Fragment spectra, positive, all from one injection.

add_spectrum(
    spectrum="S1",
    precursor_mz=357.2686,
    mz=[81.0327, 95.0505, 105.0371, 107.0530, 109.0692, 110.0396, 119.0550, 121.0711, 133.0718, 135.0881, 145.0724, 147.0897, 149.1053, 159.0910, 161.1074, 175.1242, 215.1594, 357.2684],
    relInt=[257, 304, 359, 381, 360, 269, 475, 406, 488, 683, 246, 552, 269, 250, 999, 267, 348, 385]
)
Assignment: No annotation. RT = 4.2 min

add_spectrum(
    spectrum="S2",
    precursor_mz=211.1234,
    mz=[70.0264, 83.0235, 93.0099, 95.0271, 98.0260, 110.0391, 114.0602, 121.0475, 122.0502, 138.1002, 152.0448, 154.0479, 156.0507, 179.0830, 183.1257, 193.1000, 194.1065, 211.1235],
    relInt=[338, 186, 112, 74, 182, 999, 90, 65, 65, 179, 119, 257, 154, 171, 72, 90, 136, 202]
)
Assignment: Unassigned. RT = 4.3 min

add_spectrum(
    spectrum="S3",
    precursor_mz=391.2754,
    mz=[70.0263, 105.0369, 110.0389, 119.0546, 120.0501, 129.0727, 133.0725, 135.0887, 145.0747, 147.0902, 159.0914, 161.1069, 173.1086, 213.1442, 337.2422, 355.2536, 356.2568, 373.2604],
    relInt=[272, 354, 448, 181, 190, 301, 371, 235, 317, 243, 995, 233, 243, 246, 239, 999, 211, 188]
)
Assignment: Neutral losses: 2 H2O to 355.2536, 3 H2O to 337.2422. By mass alone: 161.1069 C10H13N2+, 159.0914 C10H11N2+. Often a marker: 159.0914 (tryptophan immonium); isomers are possible. RT = 4.3 min

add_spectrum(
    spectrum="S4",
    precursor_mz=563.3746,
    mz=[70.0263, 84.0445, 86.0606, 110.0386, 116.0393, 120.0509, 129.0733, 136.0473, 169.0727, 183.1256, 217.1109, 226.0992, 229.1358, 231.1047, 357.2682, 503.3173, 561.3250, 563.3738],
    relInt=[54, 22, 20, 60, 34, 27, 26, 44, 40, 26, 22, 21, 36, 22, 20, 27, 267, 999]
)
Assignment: By mass alone: 86.0606 C4H8NO+, 84.0445 C4H6NO+. RT = 4.3 min

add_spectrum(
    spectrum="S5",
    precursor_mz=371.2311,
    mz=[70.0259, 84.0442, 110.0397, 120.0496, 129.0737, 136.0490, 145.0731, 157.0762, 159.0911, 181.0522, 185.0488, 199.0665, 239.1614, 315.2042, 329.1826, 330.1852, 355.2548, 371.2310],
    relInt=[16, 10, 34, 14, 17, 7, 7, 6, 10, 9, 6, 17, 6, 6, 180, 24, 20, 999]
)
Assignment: Neutral losses: C3H6 to 329.1826. By mass alone: 159.0911 C10H11N2+, 84.0442 C4H6NO+. RT = 4.1 min

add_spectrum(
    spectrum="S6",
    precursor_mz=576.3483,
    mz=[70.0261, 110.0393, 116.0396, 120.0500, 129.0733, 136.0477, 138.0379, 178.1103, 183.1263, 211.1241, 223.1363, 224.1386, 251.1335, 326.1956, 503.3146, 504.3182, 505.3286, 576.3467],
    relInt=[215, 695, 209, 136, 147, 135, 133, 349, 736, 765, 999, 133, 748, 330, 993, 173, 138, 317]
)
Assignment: No annotation. RT = 4.3 min

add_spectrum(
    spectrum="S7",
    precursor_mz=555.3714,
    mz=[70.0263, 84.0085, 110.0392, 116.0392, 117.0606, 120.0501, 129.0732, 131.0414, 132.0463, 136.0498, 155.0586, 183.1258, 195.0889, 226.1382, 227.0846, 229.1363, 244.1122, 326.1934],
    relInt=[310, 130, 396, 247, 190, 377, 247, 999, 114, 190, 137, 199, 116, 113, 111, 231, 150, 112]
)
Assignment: By mass alone: 84.0085 C3H2NO2+. RT = 4.2 min

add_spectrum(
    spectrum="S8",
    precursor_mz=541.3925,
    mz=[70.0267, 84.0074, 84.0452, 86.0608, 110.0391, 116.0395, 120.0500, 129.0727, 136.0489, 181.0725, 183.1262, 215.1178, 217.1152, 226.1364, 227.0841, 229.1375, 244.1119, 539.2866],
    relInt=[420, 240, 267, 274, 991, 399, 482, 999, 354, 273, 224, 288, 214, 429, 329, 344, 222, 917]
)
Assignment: By mass alone: 86.0608 C4H8NO+, 84.0452 C4H6NO+, 84.0074 C3H2NO2+. Often a marker: 84.0452 (glutamate or glutamine fragment); isomers are possible. RT = 4.2 min

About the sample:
Sample origin: Paenibacillus
Mass spectrometer: impact HD
Study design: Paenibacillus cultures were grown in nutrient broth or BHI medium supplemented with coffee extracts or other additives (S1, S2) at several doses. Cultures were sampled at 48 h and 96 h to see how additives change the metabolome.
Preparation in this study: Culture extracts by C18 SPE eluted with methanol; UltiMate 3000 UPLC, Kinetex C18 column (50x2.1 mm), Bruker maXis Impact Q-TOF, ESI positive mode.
Time: 48 h
Medium: BHI
Material: bacterial culture extract
Study: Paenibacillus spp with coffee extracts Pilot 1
